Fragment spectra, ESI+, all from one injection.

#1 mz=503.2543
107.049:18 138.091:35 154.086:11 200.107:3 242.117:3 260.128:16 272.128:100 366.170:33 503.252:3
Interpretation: Best ion formula, uncertain: C30H35N2O5+. RT 226 s.
Annotated peaks: 503.252: precursor; 366.170: C22H24NO4+; 272.128: C16H18NO3+; 260.128: C15H18NO3+; 154.086: C8H12NO2+; 138.091: C8H12NO+; 107.049: C7H7O+

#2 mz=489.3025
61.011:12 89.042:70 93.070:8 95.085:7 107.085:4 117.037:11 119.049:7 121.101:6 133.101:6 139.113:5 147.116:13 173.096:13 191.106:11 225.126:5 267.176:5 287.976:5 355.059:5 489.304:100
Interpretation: Formula candidates: C29H45O4S+, score 0.17. Fragments with one fitting formula: 147.116 C11H15+, 119.049 C8H7O+, 107.085 C8H11+, 95.085 C7H11+, 93.070 C7H9+. RT 229 s.

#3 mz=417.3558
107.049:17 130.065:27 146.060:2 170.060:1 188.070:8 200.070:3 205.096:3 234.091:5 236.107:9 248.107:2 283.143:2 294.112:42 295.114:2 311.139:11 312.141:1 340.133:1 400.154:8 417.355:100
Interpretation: Fragments with one fitting formula: 130.065 C9H8N+, 107.049 C7H7O+. RT 248 s.

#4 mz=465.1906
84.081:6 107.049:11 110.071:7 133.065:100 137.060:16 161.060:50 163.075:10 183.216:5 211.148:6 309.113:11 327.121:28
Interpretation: Fragments with one fitting formula: 137.060 C8H9O2+, 110.071 C5H8N3+, 107.049 C7H7O+, 84.081 C5H10N+. RT 249 s.

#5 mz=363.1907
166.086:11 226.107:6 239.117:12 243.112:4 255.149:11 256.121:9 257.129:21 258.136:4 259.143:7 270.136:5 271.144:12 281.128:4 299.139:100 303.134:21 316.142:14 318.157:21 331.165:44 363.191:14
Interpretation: Best ion formula, uncertain: C19H27N2O5+. RT 252 s.
Annotated peaks: 363.191: precursor; 331.165: C18H23N2O4+ (loss of CH4O); 318.157: C17H22N2O4+•; 316.142: C17H20N2O4+•; 303.134: C16H19N2O4+ (loss of C3H8O); 299.139: C17H19N2O3+ (loss of C2H8O2); 281.128: C17H17N2O2+ (loss of C2H10O3); 271.144: C16H19N2O2+ (loss of C3H8O3); 259.143: C15H19N2O2+; 257.129: C15H17N2O2+; 255.149: C16H19N2O+; 226.107: C11H16NO4+; 166.086: C9H12NO2+

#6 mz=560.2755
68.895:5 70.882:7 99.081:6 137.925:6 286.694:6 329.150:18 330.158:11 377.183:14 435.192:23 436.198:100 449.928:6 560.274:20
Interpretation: Formula candidates: C32H38N3O6+, score 0.30. RT 254 s.

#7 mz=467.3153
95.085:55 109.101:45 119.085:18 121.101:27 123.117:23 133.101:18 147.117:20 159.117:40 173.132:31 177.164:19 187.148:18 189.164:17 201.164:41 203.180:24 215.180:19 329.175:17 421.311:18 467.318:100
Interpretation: Losses from the precursor: CH2O2 to 421.311. Fragments with one fitting formula: 173.132 C13H17+, 159.117 C12H15+, 147.117 C11H15+, 123.117 C9H15+, 119.085 C9H11+, 109.101 C8H13+, 95.085 C7H11+. RT 258 s.

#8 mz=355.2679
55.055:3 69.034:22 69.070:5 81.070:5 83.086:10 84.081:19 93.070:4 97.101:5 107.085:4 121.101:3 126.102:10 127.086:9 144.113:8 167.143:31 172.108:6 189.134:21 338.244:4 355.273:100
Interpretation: Fragments with one fitting formula: 167.143 C11H19O+, 144.113 C6H14N3O+, 127.086 C6H11N2O+, 126.102 C6H12N3+, 107.085 C8H11+, 97.101 C7H13+, 93.070 C7H9+, 84.081 C5H10N+, 83.086 C6H11+, 81.070 C6H9+, 69.070 C5H9+, 69.034 C4H5O+, 55.055 C4H7+. RT 263 s.

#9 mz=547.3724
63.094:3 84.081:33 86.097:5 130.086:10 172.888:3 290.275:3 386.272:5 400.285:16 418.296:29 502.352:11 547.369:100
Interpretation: Formula candidates: C31H51N2O6+, score 0.11. Fragments with one fitting formula: 130.086 C6H12NO2+, 86.097 C5H12N+, 84.081 C5H10N+. RT 268 s.

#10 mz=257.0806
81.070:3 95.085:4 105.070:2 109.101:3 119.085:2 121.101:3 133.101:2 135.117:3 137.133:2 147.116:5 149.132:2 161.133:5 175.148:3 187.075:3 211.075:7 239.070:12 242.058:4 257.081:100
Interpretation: The ion is C15H13O4+. RT 275 s.

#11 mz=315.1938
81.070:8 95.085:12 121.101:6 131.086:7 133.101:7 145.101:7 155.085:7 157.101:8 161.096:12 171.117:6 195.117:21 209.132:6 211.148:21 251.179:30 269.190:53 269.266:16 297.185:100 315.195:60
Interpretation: Likely formula C20H26O3 ([M+H]+, ion C20H27O3+). Likely class: Prenol lipids. RT 275 s.
Annotated peaks: 315.195: precursor; 297.185: C20H25O2+ (loss of H2O); 269.190: C19H25O+ (loss of CH2O2); 251.179: C19H23+ (loss of CH2O2 + H2O); 211.148: C16H19+; 209.132: C16H17+; 195.117: C15H15+; 171.117: C13H15+; 161.096: C11H13O+; 157.101: C12H13+; 155.085: C12H11+; 145.101: C11H13+; 131.086: C10H11+; 95.085: C7H11+; 81.070: C6H9+
Structure candidates, most likely first: CC(C)(O)c1ccc2c(c1)C(O)CC1C(C)(C(=O)O)CCCC21C as [M+H-H2O]+ (0.12); 15-Hydroxy-6-en-dehydroabietic acid, CC(C)(O)c1ccc2c(c1)C=CC1C(C)(C(=O)O)CCCC21C as [M+H]+ (0.05); other (0.83)

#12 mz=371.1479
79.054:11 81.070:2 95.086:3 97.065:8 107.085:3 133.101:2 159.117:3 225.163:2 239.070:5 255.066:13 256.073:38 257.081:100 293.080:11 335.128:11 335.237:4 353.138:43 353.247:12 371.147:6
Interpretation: Best ion formula, uncertain: C21H23O6+. RT 276 s.
Annotated peaks: 371.147: precursor; 353.138: C21H21O5+ (loss of H2O); 335.128: C21H19O4+ (loss of 2 H2O); 293.080: C18H13O4+ (loss of C3H10O2); 257.081: C15H13O4+; 256.073: C15H12O4+•; 255.066: C15H11O4+; 239.070: C15H11O3+; 97.065: C6H9O+; 79.054: C6H7+

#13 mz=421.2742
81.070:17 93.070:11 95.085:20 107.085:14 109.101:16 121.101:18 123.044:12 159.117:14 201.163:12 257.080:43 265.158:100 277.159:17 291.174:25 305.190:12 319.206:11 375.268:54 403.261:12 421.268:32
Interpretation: Best ion formula, uncertain: C28H37O3+. RT 288 s.
Annotated peaks: 375.268: C27H35O+ (loss of CH2O2); 319.206: C23H27O+; 305.190: C22H25O+; 291.174: C21H23O+; 277.159: C20H21O+; 265.158: C19H21O+; 201.163: C15H21+; 159.117: C12H15+; 123.044: C7H7O2+; 109.101: C8H13+; 107.085: C8H11+; 95.085: C7H11+; 93.070: C7H9+; 81.070: C6H9+

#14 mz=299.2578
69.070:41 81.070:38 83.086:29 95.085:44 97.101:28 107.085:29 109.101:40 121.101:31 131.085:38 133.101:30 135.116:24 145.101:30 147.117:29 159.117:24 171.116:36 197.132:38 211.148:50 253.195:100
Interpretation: The ion is C18H35O3+. RT 312 s.
Annotated peaks: 159.117: C12H15+; 147.117: C11H15+; 145.101: C11H13+; 131.085: C10H11+; 109.101: C8H13+; 107.085: C8H11+; 97.101: C7H13+; 95.085: C7H11+; 83.086: C6H11+; 81.070: C6H9+; 69.070: C5H9+
Structure candidates for C18H34O3 [M+H]+, most likely first: FA 18:1+1O, CCCCCCCCC1OC1CCCCCCCC(=O)O (0.11); other (0.89)

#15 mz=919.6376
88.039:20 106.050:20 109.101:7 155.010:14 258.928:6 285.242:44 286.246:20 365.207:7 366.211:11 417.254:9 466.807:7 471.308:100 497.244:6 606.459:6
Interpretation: Fragments with one fitting formula: 109.101 C8H13+, 106.050 C3H8NO3+, 88.039 C3H6NO2+. RT 331 s.

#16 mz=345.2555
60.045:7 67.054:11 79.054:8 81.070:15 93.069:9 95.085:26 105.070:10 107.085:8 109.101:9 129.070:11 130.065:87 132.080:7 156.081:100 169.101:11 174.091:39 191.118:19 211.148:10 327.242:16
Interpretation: Fragments with one fitting formula: 169.101 C13H13+, 156.081 C11H10N+, 132.080 C9H10N+, 130.065 C9H8N+, 129.070 C10H9+, 109.101 C8H13+, 107.085 C8H11+, 105.070 C8H9+, 95.085 C7H11+, 93.069 C7H9+, 81.070 C6H9+, 79.054 C6H7+, 67.054 C5H7+, 60.045 C2H6NO+. RT 356 s.

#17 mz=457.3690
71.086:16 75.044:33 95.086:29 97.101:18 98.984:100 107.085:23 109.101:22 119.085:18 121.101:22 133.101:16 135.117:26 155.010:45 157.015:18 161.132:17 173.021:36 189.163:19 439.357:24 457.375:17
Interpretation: The ion is C30H49O3+. RT 369 s.
Annotated peaks: 439.357: C30H47O2+ (loss of H2O); 189.163: C14H21+; 161.132: C12H17+; 119.085: C9H11+; 109.101: C8H13+; 107.085: C8H11+; 97.101: C7H13+; 95.086: C7H11+; 75.044: C3H7O2+; 71.086: C5H11+
Structure candidates for C30H48O3 [M+H]+, most likely first: Katonic acid, CC1(C(=O)O)CCC2(C)CCC3(C)C(=CCC4C5(C)CCC(O)C(C)(C)C5CCC43C)C2C1 (0.09); Glycyrrhetol, CC1(CO)CCC2(C)CCC3(C)C(=CC(=O)C4C5(C)CCC(O)C(C)(C)C5CCC43C)C2C1 (0.05); other (0.86)

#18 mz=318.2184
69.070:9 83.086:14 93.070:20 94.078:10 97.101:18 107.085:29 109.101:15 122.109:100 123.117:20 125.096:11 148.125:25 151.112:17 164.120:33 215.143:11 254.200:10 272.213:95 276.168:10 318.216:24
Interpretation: Losses from the precursor: CH2O2 to 272.213. Fragments with one fitting formula: 151.112 C10H15O+, 125.096 C8H13O+, 123.117 C9H15+, 109.101 C8H13+, 107.085 C8H11+, 97.101 C7H13+, 93.070 C7H9+, 83.086 C6H11+, 69.070 C5H9+. RT 379 s.

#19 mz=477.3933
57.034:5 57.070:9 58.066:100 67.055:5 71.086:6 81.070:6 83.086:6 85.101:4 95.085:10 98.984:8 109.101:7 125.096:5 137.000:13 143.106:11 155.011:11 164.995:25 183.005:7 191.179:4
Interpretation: Best ion formula, uncertain: C30H53O4+. Some main peaks are unassigned, so the spectrum may be mixed. RT 400 s.

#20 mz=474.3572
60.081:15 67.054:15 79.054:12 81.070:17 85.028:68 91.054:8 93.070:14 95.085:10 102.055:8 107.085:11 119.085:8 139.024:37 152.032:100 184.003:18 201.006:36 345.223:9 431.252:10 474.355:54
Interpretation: The ion is C29H48NO4+. RT 404 s.

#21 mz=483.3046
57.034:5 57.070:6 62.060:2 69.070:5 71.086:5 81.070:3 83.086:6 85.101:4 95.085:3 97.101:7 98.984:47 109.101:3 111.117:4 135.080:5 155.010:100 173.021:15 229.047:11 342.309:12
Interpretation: Fragments with one fitting formula: 97.101 C7H13+, 83.086 C6H11+, 71.086 C5H11+, 57.070 C4H9+. RT 411 s.

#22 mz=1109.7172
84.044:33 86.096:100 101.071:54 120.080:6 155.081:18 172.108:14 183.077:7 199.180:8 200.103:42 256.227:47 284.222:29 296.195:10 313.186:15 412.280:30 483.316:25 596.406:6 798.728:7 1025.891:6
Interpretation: Fragments with one fitting formula: 172.108 C7H14N3O2+, 155.081 C7H11N2O2+, 120.080 C8H10N+, 101.071 C4H9N2O+, 86.096 C5H12N+, 84.044 C4H6NO+. RT 446 s.

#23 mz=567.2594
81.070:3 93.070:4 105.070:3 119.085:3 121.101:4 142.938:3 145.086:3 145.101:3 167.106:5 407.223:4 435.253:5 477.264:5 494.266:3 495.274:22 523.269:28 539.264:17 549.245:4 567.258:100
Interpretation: Likely formula C33H34N4O5 ([M+H]+, ion C33H35N4O5+). This scan alone may not settle the call. RT 470 s.
Annotated peaks: 567.258: precursor; 539.264: C32H35N4O4+ (loss of CO); 523.269: C32H35N4O3+ (loss of CO2); 495.274: C31H35N4O2+ (loss of C2O3); 494.266: C31H34N4O2+•; 477.264: C31H33N4O+ (loss of C2H2O4); 407.223: C27H27N4+; 167.106: C10H15O2+; 145.101: C11H13+; 145.086: C7H13O3+; 119.085: C9H11+; 105.070: C8H9+; 93.070: C7H9+; 81.070: C6H9+
Structure candidates for C33H34N4O5 [M+H]+, most likely first: C=Cc1c2[nH]c(c1C)C=C1NC(=C3c4[nH]c(c(C)c4C(=O)C3C(=O)O)C=c3[nH]c(c(C)c3C)=C2)C(CCC(=O)O)C1C (0.10); C=Cc1c2[nH]c(c1C)C=C1NC(=C3c4[nH]c(c(C)c4C(=O)C3C(=O)O)C=c3cc(C)c([nH]3)=C2)C(CCC(=O)OC)C1C (0.09); C=Cc1c(C)c2[nH]c1=Cc1[nH]c(c(CC)c1C)CC1=C(C)c3c(O)oc(=O)c(c3=N1)=C1N=C(C=2)C(C)C1CCC(=O)O (0.07); C=Cc1c2[nH]c(c1C)C=c1[nH]c(c(C)c1C=O)=Cc1[nH]c(c(CCC(=O)O)c1C)C=c1[nH]c(c(C)c1CCC(=O)O)=C2 (0.06); other (0.68)

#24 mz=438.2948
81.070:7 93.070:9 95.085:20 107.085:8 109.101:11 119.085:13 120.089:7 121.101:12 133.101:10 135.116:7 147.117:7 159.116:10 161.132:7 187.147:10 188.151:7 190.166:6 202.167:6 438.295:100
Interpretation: Fragments with one fitting formula: 161.132 C12H17+, 159.116 C12H15+, 147.117 C11H15+, 119.085 C9H11+, 109.101 C8H13+, 107.085 C8H11+, 95.085 C7H11+, 93.070 C7H9+, 81.070 C6H9+. RT 476 s.

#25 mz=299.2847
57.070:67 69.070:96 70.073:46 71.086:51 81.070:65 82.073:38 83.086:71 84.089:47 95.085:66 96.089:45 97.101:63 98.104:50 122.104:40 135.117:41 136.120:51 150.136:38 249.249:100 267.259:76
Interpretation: Losses from the precursor: CH4O to 267.259. Fragments with one fitting formula: 97.101 C7H13+, 95.085 C7H11+, 83.086 C6H11+, 81.070 C6H9+, 71.086 C5H11+, 69.070 C5H9+, 57.070 C4H9+. RT 483 s.

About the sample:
Source given for the study: environmental samples
MS platform: Q Exactive
Study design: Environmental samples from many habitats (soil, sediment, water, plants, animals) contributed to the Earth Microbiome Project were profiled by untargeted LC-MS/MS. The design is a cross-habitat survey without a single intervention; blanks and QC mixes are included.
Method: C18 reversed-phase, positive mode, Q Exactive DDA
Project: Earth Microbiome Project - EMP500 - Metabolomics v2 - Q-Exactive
